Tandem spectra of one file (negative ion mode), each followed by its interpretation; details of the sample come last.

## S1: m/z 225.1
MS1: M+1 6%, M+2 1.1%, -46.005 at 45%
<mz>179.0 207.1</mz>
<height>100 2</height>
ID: Ion formula probably C7H13O8-. This scan alone may not settle the call. RT 17.3 min. Collision energy 35.

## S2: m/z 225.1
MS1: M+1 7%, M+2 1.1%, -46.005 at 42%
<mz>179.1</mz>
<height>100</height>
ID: Ion formula probably C7H13O8-. This scan alone may not settle the call. RT 17.0 min. Collision energy 35.

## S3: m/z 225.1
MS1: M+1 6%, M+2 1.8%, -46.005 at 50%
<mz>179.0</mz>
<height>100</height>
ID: Ion formula probably C7H13O8-. This scan alone may not settle the call. RT 17.0 min. Collision energy 35.

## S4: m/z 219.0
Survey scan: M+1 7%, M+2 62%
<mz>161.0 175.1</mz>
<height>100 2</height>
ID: Composition C8H5Cl2O3-; not identified further. This scan alone may not settle the call. RT 17.3 min. Collision energy 35.

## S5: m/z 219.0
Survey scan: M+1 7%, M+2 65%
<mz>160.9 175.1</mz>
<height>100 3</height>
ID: Composition C8H5Cl2O3-; not identified further. This scan alone may not settle the call. RT 17.3 min. Collision energy 35.

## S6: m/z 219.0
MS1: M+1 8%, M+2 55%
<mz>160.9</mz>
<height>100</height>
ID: Composition C8H5Cl2O3-; not identified further. This scan alone may not settle the call. RT 17.2 min. Collision energy 35.

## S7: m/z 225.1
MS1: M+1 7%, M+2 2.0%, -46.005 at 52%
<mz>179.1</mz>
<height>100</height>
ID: Ion formula probably C7H13O8-. This scan alone may not settle the call. RT 17.3 min. Collision energy 35.

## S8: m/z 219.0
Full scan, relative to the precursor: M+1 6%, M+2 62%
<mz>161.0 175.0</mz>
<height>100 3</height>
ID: Ion formula probably C8H5Cl2O3-. RT 17.0 min. Collision energy 35.

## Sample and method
Listed for the study as a whole: Jatropha curcas, blank sample
MS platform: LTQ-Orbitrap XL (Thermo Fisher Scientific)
This injection: isolate: KDRI2022_SE15_JC0001; tissue: fruit; dev stage: stage 1 (female flower-buds)
Project: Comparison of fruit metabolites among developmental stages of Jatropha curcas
